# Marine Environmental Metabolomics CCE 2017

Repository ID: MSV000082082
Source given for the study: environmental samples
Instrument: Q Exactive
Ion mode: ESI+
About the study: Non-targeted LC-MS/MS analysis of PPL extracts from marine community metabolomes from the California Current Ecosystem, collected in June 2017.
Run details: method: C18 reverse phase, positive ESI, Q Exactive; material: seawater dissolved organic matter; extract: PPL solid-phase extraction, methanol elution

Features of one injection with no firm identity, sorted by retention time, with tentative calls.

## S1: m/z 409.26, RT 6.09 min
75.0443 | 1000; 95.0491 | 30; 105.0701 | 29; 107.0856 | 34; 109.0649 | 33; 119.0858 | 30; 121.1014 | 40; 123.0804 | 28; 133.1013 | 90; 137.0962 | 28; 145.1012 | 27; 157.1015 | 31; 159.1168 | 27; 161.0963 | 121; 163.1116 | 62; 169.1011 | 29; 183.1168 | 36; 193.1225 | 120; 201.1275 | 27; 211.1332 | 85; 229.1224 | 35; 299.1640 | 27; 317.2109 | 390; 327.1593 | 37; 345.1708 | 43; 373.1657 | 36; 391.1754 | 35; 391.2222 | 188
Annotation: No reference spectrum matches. No confident formula. Fragments with one fitting formula: 75.0443 C3H7O2+.

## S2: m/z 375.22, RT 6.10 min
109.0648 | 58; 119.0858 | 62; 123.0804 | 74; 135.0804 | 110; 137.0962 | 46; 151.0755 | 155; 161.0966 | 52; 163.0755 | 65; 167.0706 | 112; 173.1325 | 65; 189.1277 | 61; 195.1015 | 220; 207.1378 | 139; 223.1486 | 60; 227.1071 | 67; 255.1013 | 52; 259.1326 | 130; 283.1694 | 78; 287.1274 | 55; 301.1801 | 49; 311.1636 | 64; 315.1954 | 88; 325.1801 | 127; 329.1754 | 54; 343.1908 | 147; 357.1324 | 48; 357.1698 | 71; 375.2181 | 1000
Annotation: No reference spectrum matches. No confident formula. Fragments with one fitting formula: 173.1325 C13H17+, 135.0804 C9H11O+, 123.0804 C8H11O+, 119.0858 C9H11+, 109.0648 C7H9O+.

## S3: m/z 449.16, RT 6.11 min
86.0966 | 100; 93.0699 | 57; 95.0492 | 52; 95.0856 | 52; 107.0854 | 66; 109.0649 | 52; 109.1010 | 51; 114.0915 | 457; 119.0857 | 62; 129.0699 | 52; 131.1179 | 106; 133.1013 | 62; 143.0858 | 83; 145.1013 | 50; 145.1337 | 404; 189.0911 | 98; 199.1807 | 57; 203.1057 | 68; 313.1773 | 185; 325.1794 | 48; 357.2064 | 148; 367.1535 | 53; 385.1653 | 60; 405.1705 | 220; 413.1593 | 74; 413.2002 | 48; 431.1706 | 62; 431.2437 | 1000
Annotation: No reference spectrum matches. No confident formula. Fragments with one fitting formula: 145.1337 C7H17N2O+, 143.0858 C11H11+, 131.1179 C6H15N2O+, 114.0915 C6H12NO+, 86.0966 C5H12N+.

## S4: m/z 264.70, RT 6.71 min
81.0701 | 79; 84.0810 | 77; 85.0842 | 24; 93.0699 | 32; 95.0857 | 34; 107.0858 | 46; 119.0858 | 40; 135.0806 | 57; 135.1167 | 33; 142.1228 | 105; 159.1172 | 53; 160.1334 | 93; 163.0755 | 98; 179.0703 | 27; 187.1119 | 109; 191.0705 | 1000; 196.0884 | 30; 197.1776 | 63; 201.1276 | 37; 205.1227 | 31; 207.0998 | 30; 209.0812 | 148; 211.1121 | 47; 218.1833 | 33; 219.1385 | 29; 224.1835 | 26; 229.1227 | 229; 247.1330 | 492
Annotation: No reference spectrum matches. No confident formula.

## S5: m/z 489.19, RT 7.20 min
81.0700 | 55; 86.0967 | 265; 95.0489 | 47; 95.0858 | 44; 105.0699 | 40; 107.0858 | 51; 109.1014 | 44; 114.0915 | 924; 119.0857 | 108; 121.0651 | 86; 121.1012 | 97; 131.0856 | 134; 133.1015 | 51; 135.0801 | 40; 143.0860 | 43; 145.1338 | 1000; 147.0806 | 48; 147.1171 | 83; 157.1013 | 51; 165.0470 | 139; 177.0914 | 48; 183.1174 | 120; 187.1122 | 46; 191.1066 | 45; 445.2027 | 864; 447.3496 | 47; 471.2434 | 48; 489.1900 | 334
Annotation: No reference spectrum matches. No confident formula. Fragments with one fitting formula: 145.1338 C7H17N2O+, 131.0856 C10H11+, 119.0857 C9H11+, 114.0915 C6H12NO+, 86.0967 C5H12N+. Commonly read as 86.0967 (leucine or isoleucine immonium), though other structures fit.

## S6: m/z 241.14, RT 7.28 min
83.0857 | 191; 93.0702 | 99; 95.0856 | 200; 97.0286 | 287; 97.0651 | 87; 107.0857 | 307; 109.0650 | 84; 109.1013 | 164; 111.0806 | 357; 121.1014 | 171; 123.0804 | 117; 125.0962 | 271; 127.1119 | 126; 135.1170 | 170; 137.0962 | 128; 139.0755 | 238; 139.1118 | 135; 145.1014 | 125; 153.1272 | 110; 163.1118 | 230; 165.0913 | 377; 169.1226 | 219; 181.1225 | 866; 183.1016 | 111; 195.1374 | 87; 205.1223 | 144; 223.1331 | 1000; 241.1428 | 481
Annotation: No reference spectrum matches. No confident formula. Fragments with one fitting formula: 127.1119 C8H15O+, 83.0857 C6H11+.

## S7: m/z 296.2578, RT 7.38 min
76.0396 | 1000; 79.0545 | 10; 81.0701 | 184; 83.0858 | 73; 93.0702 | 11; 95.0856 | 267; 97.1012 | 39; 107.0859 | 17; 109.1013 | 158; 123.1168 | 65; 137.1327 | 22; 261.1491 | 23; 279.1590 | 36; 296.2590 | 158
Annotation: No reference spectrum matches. No confident formula. Fragments with one fitting formula: 109.1013 C8H13+, 95.0856 C7H11+, 83.0858 C6H11+, 81.0701 C6H9+, 76.0396 C2H6NO2+.

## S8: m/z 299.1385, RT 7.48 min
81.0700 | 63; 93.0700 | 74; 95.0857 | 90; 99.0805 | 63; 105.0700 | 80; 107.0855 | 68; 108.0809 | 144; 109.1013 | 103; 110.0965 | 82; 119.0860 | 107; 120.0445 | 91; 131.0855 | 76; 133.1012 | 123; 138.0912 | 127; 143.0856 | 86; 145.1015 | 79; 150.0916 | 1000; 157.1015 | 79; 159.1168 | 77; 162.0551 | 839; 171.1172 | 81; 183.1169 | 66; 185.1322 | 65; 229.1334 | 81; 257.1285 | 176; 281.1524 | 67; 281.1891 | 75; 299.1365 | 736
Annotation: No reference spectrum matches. No confident formula. Fragments with one fitting formula: 150.0916 C9H12NO+, 119.0860 C9H11+, 109.1013 C8H13+, 108.0809 C7H10N+, 95.0857 C7H11+.

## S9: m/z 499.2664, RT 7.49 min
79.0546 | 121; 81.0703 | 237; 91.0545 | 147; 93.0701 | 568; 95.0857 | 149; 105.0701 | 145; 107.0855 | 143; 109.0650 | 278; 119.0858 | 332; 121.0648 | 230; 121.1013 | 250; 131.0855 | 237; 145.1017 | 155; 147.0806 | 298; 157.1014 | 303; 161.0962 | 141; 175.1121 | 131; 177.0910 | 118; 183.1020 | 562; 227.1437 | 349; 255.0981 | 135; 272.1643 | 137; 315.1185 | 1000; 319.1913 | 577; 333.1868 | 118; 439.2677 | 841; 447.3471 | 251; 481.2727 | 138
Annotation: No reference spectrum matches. No confident formula. Fragments with one fitting formula: 121.1013 C9H13+, 119.0858 C9H11+, 109.0650 C7H9O+, 93.0701 C7H9+, 81.0703 C6H9+.

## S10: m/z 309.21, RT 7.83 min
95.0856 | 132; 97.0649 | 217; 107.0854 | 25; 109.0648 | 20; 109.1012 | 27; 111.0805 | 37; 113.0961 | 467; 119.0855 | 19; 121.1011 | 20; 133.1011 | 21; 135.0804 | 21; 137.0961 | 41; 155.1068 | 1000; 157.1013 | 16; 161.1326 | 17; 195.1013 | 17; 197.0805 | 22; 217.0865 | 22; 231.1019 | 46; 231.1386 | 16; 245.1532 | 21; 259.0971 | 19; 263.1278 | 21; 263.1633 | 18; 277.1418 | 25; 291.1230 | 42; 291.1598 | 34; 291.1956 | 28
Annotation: Possibly a dimer of the ion at 155.1068. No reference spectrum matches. No confident formula. Fragments with one fitting formula: 97.0649 C6H9O+, 95.0856 C7H11+.

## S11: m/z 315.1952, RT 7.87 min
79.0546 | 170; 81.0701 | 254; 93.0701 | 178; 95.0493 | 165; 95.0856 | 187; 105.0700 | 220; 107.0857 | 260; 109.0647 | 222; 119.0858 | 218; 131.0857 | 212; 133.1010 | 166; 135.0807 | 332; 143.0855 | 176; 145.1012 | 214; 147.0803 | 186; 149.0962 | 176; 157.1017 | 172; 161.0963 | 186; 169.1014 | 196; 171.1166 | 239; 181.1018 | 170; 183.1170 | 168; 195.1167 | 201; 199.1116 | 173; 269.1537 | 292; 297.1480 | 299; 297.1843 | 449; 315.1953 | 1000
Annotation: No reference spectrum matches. No confident formula. Fragments with one fitting formula: 171.1166 C13H15+, 135.0807 C9H11O+, 109.0647 C7H9O+, 107.0857 C8H11+, 81.0701 C6H9+.

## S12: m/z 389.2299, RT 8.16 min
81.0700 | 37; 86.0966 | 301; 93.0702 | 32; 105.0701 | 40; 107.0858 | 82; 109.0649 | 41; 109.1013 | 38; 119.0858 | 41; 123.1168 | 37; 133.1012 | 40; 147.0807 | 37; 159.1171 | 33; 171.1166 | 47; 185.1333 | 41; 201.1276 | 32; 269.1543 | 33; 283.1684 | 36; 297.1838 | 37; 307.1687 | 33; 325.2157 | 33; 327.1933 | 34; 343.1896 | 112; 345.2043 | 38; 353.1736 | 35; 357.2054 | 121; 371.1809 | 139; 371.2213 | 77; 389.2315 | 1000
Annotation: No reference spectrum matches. No confident formula. Fragments with one fitting formula: 171.1166 C13H15+, 119.0858 C9H11+, 109.0649 C7H9O+, 107.0858 C8H11+, 86.0966 C5H12N+. Commonly read as 86.0966 (leucine or isoleucine immonium), though other structures fit.

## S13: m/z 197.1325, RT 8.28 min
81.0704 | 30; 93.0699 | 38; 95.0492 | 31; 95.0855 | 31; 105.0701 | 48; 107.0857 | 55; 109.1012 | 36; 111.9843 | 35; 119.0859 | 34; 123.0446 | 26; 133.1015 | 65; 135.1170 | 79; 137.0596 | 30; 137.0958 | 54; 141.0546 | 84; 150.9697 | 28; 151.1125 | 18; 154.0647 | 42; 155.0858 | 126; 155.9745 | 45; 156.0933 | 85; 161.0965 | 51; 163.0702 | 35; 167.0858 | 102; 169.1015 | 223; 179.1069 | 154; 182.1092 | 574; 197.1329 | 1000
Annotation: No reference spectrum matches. No confident formula. Fragments with one fitting formula: 169.1015 C13H13+, 155.0858 C12H11+, 119.0859 C9H11+, 105.0701 C8H9+, 93.0699 C7H9+.

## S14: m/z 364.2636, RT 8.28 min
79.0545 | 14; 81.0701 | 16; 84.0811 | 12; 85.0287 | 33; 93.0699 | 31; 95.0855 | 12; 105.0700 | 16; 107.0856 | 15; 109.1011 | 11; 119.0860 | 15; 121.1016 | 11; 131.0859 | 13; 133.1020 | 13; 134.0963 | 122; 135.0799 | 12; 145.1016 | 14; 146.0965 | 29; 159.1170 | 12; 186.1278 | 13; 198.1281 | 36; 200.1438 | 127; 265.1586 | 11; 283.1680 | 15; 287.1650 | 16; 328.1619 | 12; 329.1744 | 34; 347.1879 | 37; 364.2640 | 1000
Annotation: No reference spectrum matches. No confident formula. Fragments with one fitting formula: 146.0965 C10H12N+, 134.0963 C9H12N+, 105.0700 C8H9+, 93.0699 C7H9+, 85.0287 C4H5O2+.

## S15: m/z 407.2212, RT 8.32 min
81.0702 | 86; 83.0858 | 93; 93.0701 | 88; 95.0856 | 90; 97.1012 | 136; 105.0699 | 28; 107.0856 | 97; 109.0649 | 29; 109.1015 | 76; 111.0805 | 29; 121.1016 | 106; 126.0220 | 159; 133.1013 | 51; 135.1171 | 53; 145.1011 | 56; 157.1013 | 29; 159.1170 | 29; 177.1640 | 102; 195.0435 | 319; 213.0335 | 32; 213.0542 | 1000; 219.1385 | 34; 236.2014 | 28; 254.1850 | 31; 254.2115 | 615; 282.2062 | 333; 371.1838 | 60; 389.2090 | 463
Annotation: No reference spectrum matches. No confident formula. Fragments with one fitting formula: 121.1016 C9H13+, 107.0856 C8H11+, 97.1012 C7H13+, 95.0856 C7H11+, 83.0858 C6H11+.
